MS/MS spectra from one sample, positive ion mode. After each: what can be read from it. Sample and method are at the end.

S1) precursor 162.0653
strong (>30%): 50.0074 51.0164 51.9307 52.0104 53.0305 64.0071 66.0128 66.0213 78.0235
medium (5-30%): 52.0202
The ion is C8H8N3O+. A better scan would help confirm this. Much of the strong signal is not assigned to this ion. tR 55 s.

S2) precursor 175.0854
strong (>30%): 51.0220 [C4H3+] 52.0158 63.0225 [C5H3+] 77.0364
medium (5-30%): 52.0301 65.0366 67.0383 69.0409 78.0335 [C5H4N+ (C5H7NO lost)] 79.0510
Ion formula probably C10H11N2O+. tR 56 s.
Chance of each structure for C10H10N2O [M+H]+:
  edaravone, CC1=NN(c2ccccc2)C(=O)C1: 0.11
  2,3-dimethyl-1-oxidoquinoxalin-1-ium, Cc1nc2ccccc2[n+]([O-])c1C: 0.03
  none of these: 0.86

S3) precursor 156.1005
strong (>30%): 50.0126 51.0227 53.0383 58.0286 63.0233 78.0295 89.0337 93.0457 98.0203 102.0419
Ion formula probably C8H14NO2+. tR 57 s.

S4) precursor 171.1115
strong (>30%): 51.0222 [C4H3+] 65.0372 [C5H5+] 77.0385 [C6H5+ (C2H10N2O2 lost)]
medium (5-30%): 55.9333 64.0301 78.0439 91.0549 [C7H7+ (CH8N2O2 lost)] 104.0475 [C7H6N+ (CH9NO2 lost)] 132.0601 155.0598
C8H15N2O2+; most likely C8H14N2O2 as [M+H]+. No structure assigned. tR 57 s.

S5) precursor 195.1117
strong (>30%): 51.0227 [C4H3+] 70.0635 [C4H8N+] 88.0284
medium (5-30%): 53.0406 55.9344 63.0210 65.0388 [C5H5+] 80.0503 [C5H6N+] 91.0510 [C2H7N2O2+] 127.0537
The ion is C10H15N2O2+. A better scan would help confirm this. tR 57 s.
Chance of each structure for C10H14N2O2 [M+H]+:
  O=C1C2CCCN2C(=O)C2CCCN12: 0.21
  none of these: 0.79

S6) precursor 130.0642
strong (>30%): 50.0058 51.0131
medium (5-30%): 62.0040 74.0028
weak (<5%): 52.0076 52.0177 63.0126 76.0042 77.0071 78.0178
Ion formula probably C9H8N+. Much of the strong signal is not assigned to this ion. tR 58 s.

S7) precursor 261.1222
strong (>30%): 70.0516 77.0237 [C2H5O3+] 107.0287
medium (5-30%): 51.0127 53.0296 55.0068 65.0258 66.0261 78.0274 91.0356
Likely cyclo(tyrosyl-prolyl), O=C1NC(Cc2ccc(O)cc2)C(=O)N2CCCC12 or a close isomer (C14H16N2O3, [M+H]+). A better scan would help confirm this. tR 60 s.
Chance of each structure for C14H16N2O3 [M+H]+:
  cyclo(tyrosyl-prolyl), O=C1NC(Cc2ccc(O)cc2)C(=O)N2CCCC12: 0.86
  none of these: 0.14

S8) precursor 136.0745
strong (>30%): 50.0145 51.0226 [C4H3+ (C4H7NO lost)] 55.0351 55.9339 63.0211 [C5H3+ (C3H7NO lost)]
medium (5-30%): 51.9376 52.0233 55.0268 62.0120 68.9425
Ion formula probably C8H10NO+. tR 61 s.

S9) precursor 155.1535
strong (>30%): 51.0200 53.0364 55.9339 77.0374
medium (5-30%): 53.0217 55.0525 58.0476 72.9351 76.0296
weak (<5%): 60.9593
The ion is C9H19N2+. A better scan would help confirm this. Much of the strong signal is not assigned to this ion. tR 62 s.

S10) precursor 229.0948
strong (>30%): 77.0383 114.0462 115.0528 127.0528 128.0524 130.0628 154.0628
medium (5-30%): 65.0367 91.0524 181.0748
Possibly a dimer of the ion at 115.0528. Neutral losses: C2H5NO2 to 154.0628. tR 62 s.

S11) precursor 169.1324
strong (>30%): 55.0537 [C4H7+] 58.0636 [C3H8N+] 63.0224 [C5H3+] 68.0499 [C4H6N+] 70.0640 [C4H8N+ (C5H9NO lost)] 77.0353 80.0496 [C5H6N+ (C4H11NO lost)] 87.0229 88.0286 115.0560
Ion formula probably C9H17N2O+. tR 63 s.

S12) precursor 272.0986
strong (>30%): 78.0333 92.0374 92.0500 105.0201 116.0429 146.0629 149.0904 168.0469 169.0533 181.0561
Neutral losses: C6H12O6 to 92.0374. Low-mass fragments fit 149.0904 C5H13N2O3+, 92.0500 C6H6N+. tR 64 s.

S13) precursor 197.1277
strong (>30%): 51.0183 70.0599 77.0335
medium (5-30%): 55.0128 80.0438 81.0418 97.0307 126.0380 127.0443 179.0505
Ion formula probably C10H17N2O2+. A better scan would help confirm this. Much of the strong signal is not assigned to this ion. tR 64 s.

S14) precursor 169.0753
strong (>30%): 63.0226 [C5H3+] 65.0383 [C5H5+] 89.0382 [C7H5+ (C4H4N2 lost)] 115.0528 [C9H7+ (C2H2N2 lost)]
medium (5-30%): 51.0224 [C4H3+] 62.0148 75.0217 88.0310 113.0381 [C9H5+ (C2H4N2 lost)] 140.0485 [C10H6N+ (CH3N lost)]
[M+H]+ of C11H8N2; best candidate, uncertain: Norharman, c1ccc2c(c1)[nH]c1cnccc12. tR 65 s.
Chance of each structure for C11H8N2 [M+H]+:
  Norharman, c1ccc2c(c1)[nH]c1cnccc12: 0.53
  C1=Cc2c[nH]c3cccc(c23)C=N1: 0.04
  none of these: 0.43

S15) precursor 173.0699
strong (>30%): 51.0223 [C4H3+] 54.0328 [C3H4N+] 65.0380 [C5H5+] 74.0153 75.0203 76.0165 77.0195 77.0364
medium (5-30%): 62.0122 65.9630
C10H9N2O+; most likely C10H8N2O as [M+H]+. No structure assigned. A better scan would help confirm this. tR 67 s.

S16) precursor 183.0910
strong (>30%): 63.0220 [C5H3+] 65.0380 [C5H5+] 89.0375 [C7H5+ (C5H6N2 lost)] 115.0520
medium (5-30%): 77.0374 [C6H5+] 88.0289 90.0434 113.0387 [C9H5+ (C3H6N2 lost)] 127.0533 [C10H7+ (C2H4N2 lost)] 140.0487 [C10H6N+ (C2H5N lost)]
[M+H]+ of C12H10N2; best candidate, uncertain: Harman, Cc1nccc2c1[nH]c1ccccc12. tR 69 s.
Chance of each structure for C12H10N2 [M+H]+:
  Harman, Cc1nccc2c1[nH]c1ccccc12: 0.53
  Marinoquinoline A, Cc1nc2ccccc2c2cc[nH]c12: 0.03
  none of these: 0.44

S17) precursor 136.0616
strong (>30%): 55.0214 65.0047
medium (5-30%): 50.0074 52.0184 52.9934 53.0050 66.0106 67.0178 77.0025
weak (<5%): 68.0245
Ion formula probably C5H6N5+. A better scan would help confirm this. Much of the strong signal is not assigned to this ion. tR 70 s.

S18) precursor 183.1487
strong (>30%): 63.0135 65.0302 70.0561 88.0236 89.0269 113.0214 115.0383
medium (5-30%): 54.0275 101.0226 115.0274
Ion formula probably C10H19N2O+. A better scan would help confirm this. Much of the strong signal is not assigned to this ion. tR 73 s.

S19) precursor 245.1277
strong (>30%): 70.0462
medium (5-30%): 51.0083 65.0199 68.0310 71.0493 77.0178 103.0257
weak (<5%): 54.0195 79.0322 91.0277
Ion formula probably C14H17N2O2+. A better scan would help confirm this. Much of the strong signal is not assigned to this ion. tR 79 s.

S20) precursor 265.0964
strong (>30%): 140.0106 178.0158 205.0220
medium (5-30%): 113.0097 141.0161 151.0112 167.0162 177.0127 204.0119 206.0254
Ion formula probably C16H13N2O2+. A better scan would help confirm this. Much of the strong signal is not assigned to this ion. tR 79 s.

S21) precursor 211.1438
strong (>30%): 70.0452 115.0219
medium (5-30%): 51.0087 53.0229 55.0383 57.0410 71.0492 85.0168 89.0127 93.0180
Ion formula probably C11H19N2O2+. A better scan would help confirm this. Much of the strong signal is not assigned to this ion. tR 79 s.

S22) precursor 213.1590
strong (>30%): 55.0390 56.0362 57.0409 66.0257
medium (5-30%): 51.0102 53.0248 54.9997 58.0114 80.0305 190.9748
The ion is C11H21N2O2+. A better scan would help confirm this. Much of the strong signal is not assigned to this ion. tR 80 s.

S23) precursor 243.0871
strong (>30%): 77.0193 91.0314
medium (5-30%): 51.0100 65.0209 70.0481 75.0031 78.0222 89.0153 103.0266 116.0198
The ion is C12H11N4O2+. A better scan would help confirm this. Much of the strong signal is not assigned to this ion. tR 83 s.

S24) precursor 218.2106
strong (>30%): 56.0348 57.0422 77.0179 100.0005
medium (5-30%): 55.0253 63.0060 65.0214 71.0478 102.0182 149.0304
Ion formula probably C12H28NO2+. A better scan would help confirm this. Much of the strong signal is not assigned to this ion. tR 84 s.

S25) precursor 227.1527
strong (>30%): 65.0383 [C5H5+] 91.0531 [C7H7+]
medium (5-30%): 51.0222 [C4H3+] 53.0372 [C4H5+] 55.0525 [C4H7+] 66.0330 [C4H4N+] 76.0275 90.0434 115.0514 121.0747 [C7H9N2+]
C15H19N2+; most likely C15H18N2 as [M+H]+. No structure assigned. A better scan would help confirm this. tR 86 s.

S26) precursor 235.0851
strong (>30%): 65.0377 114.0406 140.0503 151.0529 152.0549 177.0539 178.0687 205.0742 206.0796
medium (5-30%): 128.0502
Ion formula probably C15H11N2O+. A better scan would help confirm this. tR 87 s.

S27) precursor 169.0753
strong (>30%): 63.0223 [C5H3+] 65.0374 [C5H5+] 89.0384 [C7H5+ (C4H4N2 lost)] 115.0537 [C9H7+ (C2H2N2 lost)]
medium (5-30%): 51.0217 [C4H3+] 62.0152 74.0128 113.0392 [C9H5+ (C2H4N2 lost)] 114.0407 140.0481 [C10H6N+ (CH3N lost)]
[M+H]+ of C11H8N2; best candidate, uncertain: Norharman, c1ccc2c(c1)[nH]c1cnccc12. tR 87 s.
Chance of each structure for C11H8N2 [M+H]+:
  Norharman, c1ccc2c(c1)[nH]c1cnccc12: 0.53
  C1=Cc2c[nH]c3cccc(c23)C=N1: 0.04
  none of these: 0.43

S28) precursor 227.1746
strong (>30%): 56.0484 [C3H6N+] 57.0572 58.0268 68.9803 77.0354 78.0388 85.0384 [C3H5N2O+] 155.0633 168.0656
medium (5-30%): 63.0235 [C5H3+]
C12H23N2O2+; most likely C12H22N2O2 as [M+H]+. No structure assigned. A better scan would help confirm this. tR 88 s.
Chance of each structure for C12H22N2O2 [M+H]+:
  1-N,2-N-bis(prop-2-enoxy)cyclohexane-1,2-diamine, C=CCONC1CCCCC1NOCC=C: 0.31
  1-(2-aminoethylamino)-2-cyclooct-2-yn-1-yloxyethanol, NCCNC(O)COC1C#CCCCCC1: 0.03
  none of these: 0.66

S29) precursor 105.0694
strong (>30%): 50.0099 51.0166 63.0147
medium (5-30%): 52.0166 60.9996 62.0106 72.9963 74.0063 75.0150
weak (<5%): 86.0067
The ion is C8H9+. Much of the strong signal is not assigned to this ion. tR 94 s.

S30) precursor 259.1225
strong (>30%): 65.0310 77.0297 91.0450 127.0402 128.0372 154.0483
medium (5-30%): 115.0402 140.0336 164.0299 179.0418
The ion is C18H15N2+. A better scan would help confirm this. Much of the strong signal is not assigned to this ion. tR 94 s.

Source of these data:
Source: Antarctic bacteria
Mass spectrometer: Agilent QTOF
Preparation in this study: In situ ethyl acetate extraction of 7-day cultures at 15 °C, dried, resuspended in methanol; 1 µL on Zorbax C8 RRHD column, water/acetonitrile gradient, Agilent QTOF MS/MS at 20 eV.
This injection: medium: M2; treatment: lipopolysaccharide (LPS)
Data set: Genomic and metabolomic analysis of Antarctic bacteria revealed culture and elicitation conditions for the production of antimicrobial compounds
Keywords: Metabolome, Antarctic, Bacteria
Repository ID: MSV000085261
